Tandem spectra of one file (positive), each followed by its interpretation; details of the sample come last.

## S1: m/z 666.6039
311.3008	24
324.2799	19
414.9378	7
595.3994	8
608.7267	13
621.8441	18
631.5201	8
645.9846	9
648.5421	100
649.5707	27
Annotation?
Best ion formula, uncertain: C41H80NO5+. Some main peaks are unassigned, so the spectrum may be mixed. tR 6034 s. CE 35.

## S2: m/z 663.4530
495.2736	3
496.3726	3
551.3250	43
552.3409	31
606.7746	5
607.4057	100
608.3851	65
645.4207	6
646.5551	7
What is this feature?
Best ion formula, uncertain: C42H64O4P+. This spectrum alone may not be enough to confirm it. tR 5992 s. CE 35.

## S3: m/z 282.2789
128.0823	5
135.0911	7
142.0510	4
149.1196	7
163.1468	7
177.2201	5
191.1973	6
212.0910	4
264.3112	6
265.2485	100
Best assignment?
Best ion formula, uncertain: C18H36NO+. tR 6036 s. CE 35.

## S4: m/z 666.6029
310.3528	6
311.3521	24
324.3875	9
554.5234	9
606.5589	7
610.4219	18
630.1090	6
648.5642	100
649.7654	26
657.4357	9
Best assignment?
Best ion formula, uncertain: C41H80NO5+. A better scan would help confirm this. tR 6038 s. CE 35.

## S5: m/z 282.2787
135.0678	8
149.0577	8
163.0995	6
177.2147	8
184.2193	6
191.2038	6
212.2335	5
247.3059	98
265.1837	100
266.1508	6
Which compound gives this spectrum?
Best ion formula, uncertain: C18H36NO+. Some main peaks are unassigned, so the spectrum may be mixed. tR 5960 s. CE 35.

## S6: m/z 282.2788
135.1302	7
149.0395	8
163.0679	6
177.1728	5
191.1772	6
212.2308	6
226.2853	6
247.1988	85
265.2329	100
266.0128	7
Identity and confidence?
Best ion formula, uncertain: C18H36NO+. Some main peaks are unassigned, so the spectrum may be mixed. tR 5962 s. CE 35.

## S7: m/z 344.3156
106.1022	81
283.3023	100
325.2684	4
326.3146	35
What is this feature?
Best ion formula, uncertain: C20H42NO3+. Some main peaks are unassigned, so the spectrum may be mixed. tR 6037 s. CE 35.

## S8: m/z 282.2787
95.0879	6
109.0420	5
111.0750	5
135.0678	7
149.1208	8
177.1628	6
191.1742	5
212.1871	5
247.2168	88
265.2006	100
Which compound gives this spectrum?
Best ion formula, uncertain: C18H36NO+. Some main peaks are unassigned, so the spectrum may be mixed. tR 6012 s. CE 35.

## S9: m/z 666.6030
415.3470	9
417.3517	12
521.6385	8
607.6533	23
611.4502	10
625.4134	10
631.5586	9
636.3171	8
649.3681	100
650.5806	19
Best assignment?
Best ion formula, uncertain: C41H80NO5+. Some main peaks are unassigned, so the spectrum may be mixed. tR 5983 s. CE 35.

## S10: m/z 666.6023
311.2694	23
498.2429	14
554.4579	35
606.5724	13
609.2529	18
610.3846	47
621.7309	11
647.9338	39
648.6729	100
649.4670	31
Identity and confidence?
Best ion formula, uncertain: C41H80NO5+. A better scan would help confirm this. Some main peaks are unassigned, so the spectrum may be mixed. tR 5962 s. CE 35.

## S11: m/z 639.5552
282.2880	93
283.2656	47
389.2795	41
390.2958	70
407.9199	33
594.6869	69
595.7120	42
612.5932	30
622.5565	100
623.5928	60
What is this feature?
Best ion formula, uncertain: C39H75O6+. Some main peaks are unassigned, so the spectrum may be mixed. tR 6022 s. CE 35.

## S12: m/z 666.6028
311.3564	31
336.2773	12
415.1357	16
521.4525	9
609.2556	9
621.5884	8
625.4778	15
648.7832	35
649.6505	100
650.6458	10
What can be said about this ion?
Best ion formula, uncertain: C41H80NO5+. A better scan would help confirm this. Some main peaks are unassigned, so the spectrum may be mixed. tR 6044 s. CE 35.

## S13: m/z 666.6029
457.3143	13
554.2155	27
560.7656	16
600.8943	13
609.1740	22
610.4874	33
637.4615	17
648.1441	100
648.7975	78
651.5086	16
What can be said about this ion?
Best ion formula, uncertain: C41H80NO5+. A better scan would help confirm this. Some main peaks are unassigned, so the spectrum may be mixed. tR 6060 s. CE 35.

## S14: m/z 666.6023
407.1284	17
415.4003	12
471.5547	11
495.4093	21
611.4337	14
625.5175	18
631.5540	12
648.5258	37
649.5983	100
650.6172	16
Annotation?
Best ion formula, uncertain: C41H80NO5+. tR 5963 s. CE 35.

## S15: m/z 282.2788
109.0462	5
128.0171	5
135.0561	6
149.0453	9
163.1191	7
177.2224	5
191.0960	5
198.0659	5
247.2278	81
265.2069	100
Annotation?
Best ion formula, uncertain: C18H36NO+. Some main peaks are unassigned, so the spectrum may be mixed. tR 6014 s. CE 35.

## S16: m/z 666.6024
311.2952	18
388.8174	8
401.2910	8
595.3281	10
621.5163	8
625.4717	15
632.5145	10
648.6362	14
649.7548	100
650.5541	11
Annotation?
Best ion formula, uncertain: C41H80NO5+. Some main peaks are unassigned, so the spectrum may be mixed. tR 5961 s. CE 35.

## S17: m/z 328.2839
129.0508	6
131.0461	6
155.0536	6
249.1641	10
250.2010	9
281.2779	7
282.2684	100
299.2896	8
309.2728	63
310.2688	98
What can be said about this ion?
Best ion formula, uncertain: C19H38NO3+. Some main peaks are unassigned, so the spectrum may be mixed. tR 6006 s. CE 35.

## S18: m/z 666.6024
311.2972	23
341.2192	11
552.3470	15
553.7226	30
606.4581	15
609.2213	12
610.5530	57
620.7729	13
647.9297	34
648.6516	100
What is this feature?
Best ion formula, uncertain: C41H80NO5+. Some main peaks are unassigned, so the spectrum may be mixed. tR 5987 s. CE 35.

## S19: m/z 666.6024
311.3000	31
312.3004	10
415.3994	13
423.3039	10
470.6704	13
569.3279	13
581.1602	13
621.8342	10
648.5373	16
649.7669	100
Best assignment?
Best ion formula, uncertain: C41H80NO5+. Some main peaks are unassigned, so the spectrum may be mixed. tR 6033 s. CE 35.

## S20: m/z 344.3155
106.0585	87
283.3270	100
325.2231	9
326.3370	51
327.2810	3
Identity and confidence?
Ion formula C20H42NO3+; adduct and structure open. Some main peaks are unassigned, so the spectrum may be mixed. tR 6035 s. CE 35.

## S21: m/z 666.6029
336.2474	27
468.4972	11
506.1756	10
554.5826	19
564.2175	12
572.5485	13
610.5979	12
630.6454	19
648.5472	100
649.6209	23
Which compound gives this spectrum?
Best ion formula, uncertain: C41H80NO5+. A better scan would help confirm this. Some main peaks are unassigned, so the spectrum may be mixed. tR 6036 s. CE 35.

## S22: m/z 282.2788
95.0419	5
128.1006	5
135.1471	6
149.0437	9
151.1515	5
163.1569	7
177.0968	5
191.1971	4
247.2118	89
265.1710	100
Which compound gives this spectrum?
Best ion formula, uncertain: C18H36NO+. Some main peaks are unassigned, so the spectrum may be mixed. tR 5987 s. CE 35.

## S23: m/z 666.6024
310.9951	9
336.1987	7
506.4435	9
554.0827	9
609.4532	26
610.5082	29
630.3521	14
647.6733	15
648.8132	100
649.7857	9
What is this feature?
Best ion formula, uncertain: C41H80NO5+. Some main peaks are unassigned, so the spectrum may be mixed. tR 5960 s. CE 35.

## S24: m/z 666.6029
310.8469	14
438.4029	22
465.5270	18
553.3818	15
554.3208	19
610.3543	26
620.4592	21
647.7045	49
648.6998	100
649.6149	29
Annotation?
Best ion formula, uncertain: C41H80NO5+. A better scan would help confirm this. Some main peaks are unassigned, so the spectrum may be mixed. tR 6058 s. CE 35.

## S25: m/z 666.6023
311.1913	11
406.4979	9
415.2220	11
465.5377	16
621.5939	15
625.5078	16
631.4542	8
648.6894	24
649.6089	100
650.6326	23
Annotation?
Best ion formula, uncertain: C41H80NO5+. A better scan would help confirm this. Some main peaks are unassigned, so the spectrum may be mixed. tR 5958 s. CE 35.

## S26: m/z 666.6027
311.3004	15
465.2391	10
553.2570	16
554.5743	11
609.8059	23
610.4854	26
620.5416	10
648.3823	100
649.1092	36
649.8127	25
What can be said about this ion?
Best ion formula, uncertain: C41H80NO5+. A better scan would help confirm this. Some main peaks are unassigned, so the spectrum may be mixed. tR 5964 s. CE 35.

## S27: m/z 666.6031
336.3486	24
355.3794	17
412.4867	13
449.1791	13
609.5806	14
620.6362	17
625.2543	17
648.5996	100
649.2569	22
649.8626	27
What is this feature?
Best ion formula, uncertain: C41H80NO5+. tR 6010 s. CE 35.

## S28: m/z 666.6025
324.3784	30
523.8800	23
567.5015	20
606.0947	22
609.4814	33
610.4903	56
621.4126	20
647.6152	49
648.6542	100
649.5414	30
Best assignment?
Best ion formula, uncertain: C41H80NO5+. A better scan would help confirm this. Some main peaks are unassigned, so the spectrum may be mixed. tR 6062 s. CE 35.

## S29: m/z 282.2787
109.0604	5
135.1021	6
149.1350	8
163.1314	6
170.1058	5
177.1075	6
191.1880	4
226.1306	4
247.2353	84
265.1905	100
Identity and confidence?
Best ion formula, uncertain: C18H36NO+. Some main peaks are unassigned, so the spectrum may be mixed. tR 6038 s. CE 35.

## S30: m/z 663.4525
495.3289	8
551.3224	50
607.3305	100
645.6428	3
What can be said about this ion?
Best ion formula, uncertain: C42H64O4P+. A better scan would help confirm this. Some main peaks are unassigned, so the spectrum may be mixed. tR 5954 s. CE 35.

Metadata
Mass spectrometer: LTQ-FT (Thermo Fisher Scientific)
Sample: a blank or control run
Study: LC-MS analysis of parsley
